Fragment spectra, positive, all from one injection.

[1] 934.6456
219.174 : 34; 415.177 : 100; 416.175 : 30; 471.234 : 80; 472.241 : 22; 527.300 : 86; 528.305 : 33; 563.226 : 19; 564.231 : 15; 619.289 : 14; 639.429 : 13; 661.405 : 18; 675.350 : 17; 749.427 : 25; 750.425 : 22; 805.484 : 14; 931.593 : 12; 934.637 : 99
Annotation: Tentative composition C56H88NO10+. This ion alone may not settle the call. Confidence 0.79. tR 11.9 min.
Fragment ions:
  934.637 precursor
  805.484 C48H69O10+
  750.425 C43H60NO10+
  749.427 C44H61O10+
  661.405 C41H57O7+
  639.429 C39H59O7+
  527.300 C31H43O7+
  416.175 C22H26NO7+
  415.177 C23H27O7+
  219.174 C15H23O+

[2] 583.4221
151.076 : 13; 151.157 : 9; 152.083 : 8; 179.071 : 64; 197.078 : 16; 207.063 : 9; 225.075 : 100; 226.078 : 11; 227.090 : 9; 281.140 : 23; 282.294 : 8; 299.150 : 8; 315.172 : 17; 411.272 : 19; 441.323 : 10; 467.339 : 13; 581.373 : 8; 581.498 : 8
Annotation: Tentative composition C33H59O8+. This ion alone may not settle the call. Confidence 0.68. tR 12.0 min.
Fragment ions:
  467.339 C27H47O6+
  441.323 C25H45O6+
  411.272 C23H39O6+
  315.172 C23H23O+
  299.150 C15H23O6+
  281.140 C15H21O5+
  227.090 C11H15O5+
  225.075 C11H13O5+
  179.071 C10H11O3+
  151.076 C9H11O2+

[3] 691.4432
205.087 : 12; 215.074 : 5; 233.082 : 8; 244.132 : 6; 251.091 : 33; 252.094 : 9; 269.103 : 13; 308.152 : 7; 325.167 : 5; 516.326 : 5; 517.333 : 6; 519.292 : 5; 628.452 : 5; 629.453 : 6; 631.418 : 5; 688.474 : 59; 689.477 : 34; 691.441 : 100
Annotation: Tentative composition C37H64NaO10+. tR 12.0 min.

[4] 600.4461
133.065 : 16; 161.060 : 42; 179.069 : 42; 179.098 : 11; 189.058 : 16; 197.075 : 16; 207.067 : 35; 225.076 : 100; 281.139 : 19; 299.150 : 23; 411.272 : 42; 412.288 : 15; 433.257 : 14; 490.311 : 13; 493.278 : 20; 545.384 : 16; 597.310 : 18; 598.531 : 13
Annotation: Tentative composition C33H62NO8+. This ion alone may not settle the call. Confidence 0.67. tR 12.0 min.
Fragment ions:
  412.288 C19H42NO8+
  411.272 C23H39O6+
  299.150 C15H23O6+
  281.139 C15H21O5+
  225.076 C11H13O5+
  207.067 C11H11O4+
  179.069 C10H11O3+
  161.060 C10H9O2+
  133.065 C9H9O+

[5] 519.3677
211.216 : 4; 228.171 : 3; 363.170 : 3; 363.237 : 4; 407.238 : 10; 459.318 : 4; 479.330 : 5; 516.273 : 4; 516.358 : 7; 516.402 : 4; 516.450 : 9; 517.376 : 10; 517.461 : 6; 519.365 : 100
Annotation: Tentative composition C29H52NaO6+. This scan alone may not settle the call. tR 12.1 min.

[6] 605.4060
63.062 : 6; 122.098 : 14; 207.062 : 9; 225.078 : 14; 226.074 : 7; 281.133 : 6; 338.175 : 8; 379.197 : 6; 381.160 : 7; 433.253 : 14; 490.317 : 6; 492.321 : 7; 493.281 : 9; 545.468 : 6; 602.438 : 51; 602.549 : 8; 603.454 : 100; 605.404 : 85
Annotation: Tentative composition C33H58NaO8+. This scan alone may not settle the call. Some main peaks are unassigned, so the spectrum may be mixed. tR 12.2 min.

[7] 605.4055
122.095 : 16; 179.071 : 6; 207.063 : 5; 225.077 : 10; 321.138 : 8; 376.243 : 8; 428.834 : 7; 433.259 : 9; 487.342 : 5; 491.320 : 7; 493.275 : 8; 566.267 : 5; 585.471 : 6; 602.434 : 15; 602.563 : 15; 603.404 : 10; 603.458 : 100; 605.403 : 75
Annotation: Tentative composition C33H58NaO8+. This scan alone may not settle the call. tR 12.2 min.

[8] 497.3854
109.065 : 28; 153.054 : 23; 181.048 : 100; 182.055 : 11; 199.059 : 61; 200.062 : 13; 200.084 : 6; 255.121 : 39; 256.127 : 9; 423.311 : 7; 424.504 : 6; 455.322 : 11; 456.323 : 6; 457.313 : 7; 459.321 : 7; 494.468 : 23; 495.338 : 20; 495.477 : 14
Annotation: Likely formula C29H52O6 ([M+H]+, ion C29H53O6+). This scan alone may not settle the call. Confidence 0.76. tR 12.2 min.
Fragment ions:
  423.311 C25H43O5+
  255.121 C13H19O5+
  199.059 C9H11O5+
  181.048 C9H9O4+
  153.054 C8H9O3+
  109.065 C7H9O+

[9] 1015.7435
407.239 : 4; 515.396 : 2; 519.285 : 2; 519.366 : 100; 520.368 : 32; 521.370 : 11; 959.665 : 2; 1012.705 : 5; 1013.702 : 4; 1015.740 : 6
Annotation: Tentative composition C58H104NaO12+. Confidence 0.60. tR 12.2 min.

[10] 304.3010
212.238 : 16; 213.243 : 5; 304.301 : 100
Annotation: [M]+ of C21H38N; a weak lead is Benzododecinium, CCCCCCCCCCCC[N+](C)(C)Cc1ccccc1 or something close to it. Class: Benzene and substituted derivatives. Confidence 0.52. tR 12.4 min.
Candidates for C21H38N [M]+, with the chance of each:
  52% Benzododecinium, CCCCCCCCCCCC[N+](C)(C)Cc1ccccc1
  48% other
Fragment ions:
  304.301 precursor
  212.238 C14H30N+

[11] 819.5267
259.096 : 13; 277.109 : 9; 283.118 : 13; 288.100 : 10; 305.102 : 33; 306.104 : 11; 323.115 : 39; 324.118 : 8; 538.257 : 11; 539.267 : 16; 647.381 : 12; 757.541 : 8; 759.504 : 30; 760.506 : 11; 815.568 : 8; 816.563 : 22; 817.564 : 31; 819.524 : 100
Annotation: Likely formula C44H76O12 ([M+Na]+, ion C44H76NaO12+). Confidence 0.73. tR 12.5 min.
Fragment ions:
  819.524 precursor
  647.381 C34H56NaO10+
  323.115 C16H19O7+
  277.109 C15H17O5+

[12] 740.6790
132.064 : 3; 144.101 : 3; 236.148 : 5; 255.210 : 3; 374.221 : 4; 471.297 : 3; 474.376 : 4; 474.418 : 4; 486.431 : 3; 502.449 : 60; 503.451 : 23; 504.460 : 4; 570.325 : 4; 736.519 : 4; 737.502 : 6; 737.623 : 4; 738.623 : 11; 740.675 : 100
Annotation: Tentative composition C45H90NO6+. Confidence 0.86. tR 12.6 min.
Fragment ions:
  740.675 precursor
  504.460 C29H62NO5+
  502.449 C29H60NO5+
  474.418 C27H56NO5+
  474.376 C26H52NO6+
  255.210 C19H27+
  236.148 C10H22NO5+
  144.101 C7H14NO2+
  132.064 C5H10NO3+

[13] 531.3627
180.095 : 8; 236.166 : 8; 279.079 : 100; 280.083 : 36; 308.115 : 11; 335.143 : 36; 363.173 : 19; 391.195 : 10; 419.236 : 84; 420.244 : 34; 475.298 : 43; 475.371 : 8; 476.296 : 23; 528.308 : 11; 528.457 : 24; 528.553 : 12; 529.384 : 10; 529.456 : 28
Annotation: Likely formula C32H51O4P ([M+H]+, ion C32H52O4P+). Confidence 0.94. tR 12.6 min.
Candidates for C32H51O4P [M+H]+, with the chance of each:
  9% CCOP(=O)(Oc1c(C(C)(C)C)cc(C)cc1C(C)(C)C)Oc1c(C(C)(C)C)cc(C)cc1C(C)(C)C (in silico)
  8% bis(2,4-ditert-butyl-6-methylphenyl) ethyl phosphate, CCOP(=O)(Oc1c(C)cc(C(C)(C)C)cc1C(C)(C)C)Oc1c(C)cc(C(C)(C)C)cc1C(C)(C)C
  83% other
Fragment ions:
  475.298 C28H44O4P+
  419.236 C24H36O4P+
  363.173 C20H28O4P+
  335.143 C18H24O4P+

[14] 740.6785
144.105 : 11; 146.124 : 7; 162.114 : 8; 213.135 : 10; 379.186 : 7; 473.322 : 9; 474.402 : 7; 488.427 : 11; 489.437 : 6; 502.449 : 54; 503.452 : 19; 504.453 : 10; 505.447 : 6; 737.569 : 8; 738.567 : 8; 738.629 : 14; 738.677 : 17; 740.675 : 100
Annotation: Tentative composition C45H90NO6+. This scan alone may not settle the call. Confidence 0.84. tR 12.6 min.
Fragment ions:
  740.675 precursor
  505.447 C29H61O6+
  502.449 C29H60NO5+
  488.427 C28H58NO5+
  162.114 C7H16NO3+

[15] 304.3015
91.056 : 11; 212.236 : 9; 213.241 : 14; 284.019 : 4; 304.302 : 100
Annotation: The ion is C21H38N+. Class: Benzene and substituted derivatives. Confidence 0.99. tR 13.0 min.
Fragment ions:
  304.302 precursor
  212.236 C14H30N+
  91.056 C7H7+

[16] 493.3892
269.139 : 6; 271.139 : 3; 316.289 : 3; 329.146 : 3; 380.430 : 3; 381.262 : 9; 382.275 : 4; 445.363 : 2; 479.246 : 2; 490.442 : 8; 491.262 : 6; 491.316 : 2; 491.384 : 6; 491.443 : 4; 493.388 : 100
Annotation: Tentative composition C28H54NaO5+. This scan alone may not settle the call. tR 13.1 min.

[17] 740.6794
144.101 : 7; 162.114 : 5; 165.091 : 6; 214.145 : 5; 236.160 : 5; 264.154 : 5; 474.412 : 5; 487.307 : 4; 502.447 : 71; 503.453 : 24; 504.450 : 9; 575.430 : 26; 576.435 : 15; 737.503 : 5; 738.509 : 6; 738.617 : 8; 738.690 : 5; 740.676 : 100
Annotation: Tentative composition C45H90NO6+. Confidence 0.57. tR 13.1 min.
Fragment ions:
  740.676 precursor
  502.447 C29H60NO5+
  474.412 C27H56NO5+
  214.145 C11H20NO3+
  165.091 C10H13O2+
  162.114 C7H16NO3+
  144.101 C7H14NO2+

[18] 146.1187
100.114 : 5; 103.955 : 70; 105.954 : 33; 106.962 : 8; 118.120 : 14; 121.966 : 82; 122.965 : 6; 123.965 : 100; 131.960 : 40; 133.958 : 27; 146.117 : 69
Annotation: Likely inorganic or metal-containing ion. Confidence 0.80. tR 14.0 min.

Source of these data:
Sample origin: Cyanobacteria
Instrument: maXis
Preparation in this study: Crude extracts of field-collected cyanobacteria analysed by LC-MS/MS on a Bruker maXis instrument.
Method: maXis LC-MS/MS
Material: field-collected marine cyanobacteria crude extract
Title: Marine Cyanobacteria of Panamanian and Red Sea Origin
